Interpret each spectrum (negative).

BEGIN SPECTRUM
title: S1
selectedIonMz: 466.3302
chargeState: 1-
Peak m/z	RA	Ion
78.9594	100	O3P-
140.0136	6
466.3311	10	C23H49NO6P- precursor
END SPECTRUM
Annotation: A weak lead: LPE O-18:0, C23H50NO6P, [M-H]-. Elutes at 477 s. Energy setting: 53.

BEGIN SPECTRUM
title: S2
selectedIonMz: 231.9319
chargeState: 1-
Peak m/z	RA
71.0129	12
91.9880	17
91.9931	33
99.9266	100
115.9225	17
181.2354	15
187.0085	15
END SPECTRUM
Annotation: Reads as inorganic or metal-containing ion. A better scan would help confirm this. Elutes at 477 s. Energy setting: 53.

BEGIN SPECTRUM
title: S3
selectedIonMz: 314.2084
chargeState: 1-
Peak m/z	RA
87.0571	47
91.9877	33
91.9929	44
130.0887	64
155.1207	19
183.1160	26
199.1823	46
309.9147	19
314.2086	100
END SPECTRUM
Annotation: Ion formula probably C15H28N3O4-. A better scan would help confirm this. Elutes at 477 s. Energy setting: 53.

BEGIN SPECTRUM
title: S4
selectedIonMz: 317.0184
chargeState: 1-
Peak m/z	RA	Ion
80.9656	100	HO3S-
END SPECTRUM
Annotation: Ion formula probably C8H13O11S-. A better scan would help confirm this. Elutes at 480 s. Energy setting: 53.

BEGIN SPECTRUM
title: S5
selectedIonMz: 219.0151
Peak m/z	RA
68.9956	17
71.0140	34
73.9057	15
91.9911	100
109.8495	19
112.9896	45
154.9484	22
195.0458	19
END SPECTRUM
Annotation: Composition C7H7O8-; not identified further. A better scan would help confirm this. Some main peaks are unassigned, so the spectrum may be mixed. Elutes at 480 s. Energy setting: 53.

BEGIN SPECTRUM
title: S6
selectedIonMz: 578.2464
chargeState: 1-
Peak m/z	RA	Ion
79.9578	100
80.9657	14	HO3S-
106.9821	9
124.0086	5
498.2897	70	C26H44NO6S- (loss of SO3)
578.2476	14	C26H44NO9S2- precursor
END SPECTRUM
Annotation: Likely Taurochenodeoxycholic acid 3-sulfate, CC(CCC(=O)NCCS(=O)(=O)O)C1CCC2C3C(O)CC4CC(OS(=O)(=O)O)CCC4(C)C3CCC12C or a close isomer (C26H45NO9S2, [M-H]-). Class: Steroids and steroid derivatives. Elutes at 480 s. Energy setting: 53.
Candidates for C26H45NO9S2 [M-H]-, with the chance of each: Taurochenodeoxycholic acid 3-sulfate, CC(CCC(=O)NCCS(=O)(=O)O)C1CCC2C3C(O)CC4CC(OS(=O)(=O)O)CCC4(C)C3CCC12C (0.19); Taurochenodeoxycholic acid 7-sulfate, CC(CCC(=O)NCCS(=O)(=O)O)C1CCC2C3C(OS(=O)(=O)O)CC4CC(O)CCC4(C)C3CCC12C (0.18); taurodeoxycholic acid 3-sulfate, CC(CCC(=O)NCCS(=O)(=O)O)C1CCC2C3CCC4CC(OS(=O)(=O)O)CCC4(C)C3CC(O)C12C (0.11); something else (0.52)

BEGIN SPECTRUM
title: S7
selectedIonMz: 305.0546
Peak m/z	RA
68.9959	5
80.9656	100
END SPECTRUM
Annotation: Formula candidates: C8H17O10S- (score 0.30, explains 61%). Elutes at 481 s. Energy setting: 53.

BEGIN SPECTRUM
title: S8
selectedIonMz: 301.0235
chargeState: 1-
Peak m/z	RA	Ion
80.9656	100	HO3S-
END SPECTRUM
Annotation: Ion formula probably C8H13O10S-. Elutes at 483 s. Energy setting: 53.

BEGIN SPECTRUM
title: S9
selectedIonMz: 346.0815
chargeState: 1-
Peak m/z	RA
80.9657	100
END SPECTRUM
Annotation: Formula candidates: C10H20NO10S- (score 0.10, explains 63%). Elutes at 483 s. Energy setting: 53.

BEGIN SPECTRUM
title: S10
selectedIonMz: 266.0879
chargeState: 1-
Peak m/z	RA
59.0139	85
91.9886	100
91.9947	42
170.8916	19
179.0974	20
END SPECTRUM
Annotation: Composition C9H16NO8-; not identified further. A better scan would help confirm this. Some main peaks are unassigned, so the spectrum may be mixed. Elutes at 484 s. Energy setting: 53.

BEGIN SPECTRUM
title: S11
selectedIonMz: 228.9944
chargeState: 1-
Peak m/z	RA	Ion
68.9958	100	CF3- (loss of C3H3F3O4)
112.9870	27
182.9895	8	C3HF6O2- (loss of CH2O2)
END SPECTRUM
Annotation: Ion formula probably C4H3F6O4-. Elutes at 486 s. Energy setting: 53.

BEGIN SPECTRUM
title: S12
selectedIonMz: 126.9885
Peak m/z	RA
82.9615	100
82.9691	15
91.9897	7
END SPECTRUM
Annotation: Reads as inorganic or metal-containing ion. Elutes at 487 s. Energy setting: 53.

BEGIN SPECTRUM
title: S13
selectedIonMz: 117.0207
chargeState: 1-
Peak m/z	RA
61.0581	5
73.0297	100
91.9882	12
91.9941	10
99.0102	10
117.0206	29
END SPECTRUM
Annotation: Ion formula probably C5HN4-. Another ion of the same compound would help confirm this. Elutes at 487 s. Energy setting: 53.

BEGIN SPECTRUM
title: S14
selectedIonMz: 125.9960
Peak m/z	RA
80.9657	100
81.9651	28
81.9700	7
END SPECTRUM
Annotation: Reads as inorganic or metal-containing ion. Elutes at 487 s. Energy setting: 53.

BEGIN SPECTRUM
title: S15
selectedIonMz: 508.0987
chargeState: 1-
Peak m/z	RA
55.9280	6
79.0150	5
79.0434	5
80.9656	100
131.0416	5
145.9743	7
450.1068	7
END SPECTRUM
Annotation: Reads as inorganic or metal-containing ion. Elutes at 490 s. Energy setting: 53.

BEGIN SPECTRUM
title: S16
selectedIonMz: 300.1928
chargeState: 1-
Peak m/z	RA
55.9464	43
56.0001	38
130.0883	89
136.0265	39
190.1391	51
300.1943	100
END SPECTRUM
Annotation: Composition C14H26N3O4-; not identified further. A better scan would help confirm this. Elutes at 491 s. Energy setting: 53.

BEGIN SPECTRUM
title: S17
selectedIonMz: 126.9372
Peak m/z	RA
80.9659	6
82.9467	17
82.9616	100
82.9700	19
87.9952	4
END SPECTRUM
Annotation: Reads as inorganic or metal-containing ion. The spectrum may be mixed. Elutes at 491 s. Energy setting: 53.

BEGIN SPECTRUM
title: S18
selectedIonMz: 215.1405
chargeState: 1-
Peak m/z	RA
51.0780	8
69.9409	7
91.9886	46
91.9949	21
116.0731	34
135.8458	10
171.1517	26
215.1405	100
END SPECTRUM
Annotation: Ion formula probably C10H19N2O3-. Elutes at 493 s. Energy setting: 53.

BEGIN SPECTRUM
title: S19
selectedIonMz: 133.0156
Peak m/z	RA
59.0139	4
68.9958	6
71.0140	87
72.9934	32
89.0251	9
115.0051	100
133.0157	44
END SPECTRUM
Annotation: Ion formula probably C5HN4O-. A better scan would help confirm this. Elutes at 496 s. Energy setting: 53.

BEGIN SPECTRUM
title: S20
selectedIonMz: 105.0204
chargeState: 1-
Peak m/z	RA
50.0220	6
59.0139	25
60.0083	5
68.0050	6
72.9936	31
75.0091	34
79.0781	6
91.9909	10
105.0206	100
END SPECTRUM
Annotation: Losses from the precursor: CH2O to 75.0091, CH4O to 72.9936, CH2O2 to 59.0139. Small ions: 75.0091 C2H3O3-, 72.9936 C2HO3-, 59.0139 C2H3O2-. Elutes at 496 s. Energy setting: 53.

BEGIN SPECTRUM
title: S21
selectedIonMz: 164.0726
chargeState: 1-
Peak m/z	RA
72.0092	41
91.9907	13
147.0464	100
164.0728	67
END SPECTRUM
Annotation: Losses from the precursor: NH3 to 147.0464. Small ions: 72.0092 C2H2NO2-. Elutes at 497 s. Energy setting: 53.

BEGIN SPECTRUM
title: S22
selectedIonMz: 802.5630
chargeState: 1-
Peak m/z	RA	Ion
78.9594	100	O3P-
91.9899	10
255.2334	12	C16H31O2-
256.2365	8
279.2340	18	C18H31O2-
280.2360	16
743.5449	16
END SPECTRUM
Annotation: C43H81NO10P-; most likely C42H80NO8P as [M+HCOO]-. No structure assigned. A better scan would help confirm this. Elutes at 497 s. Energy setting: 53.

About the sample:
MS platform: Thermo Q Exactive Orbitrap
Run type: pooled QC
Sample metadata: material: Duodenum; treatment group: Quality Control; chromatography: HILIC; Merck SeQuant ZIC-HILIC (150 x 2.1 mm, 5 µm); sample source: Quality Control
Dataset: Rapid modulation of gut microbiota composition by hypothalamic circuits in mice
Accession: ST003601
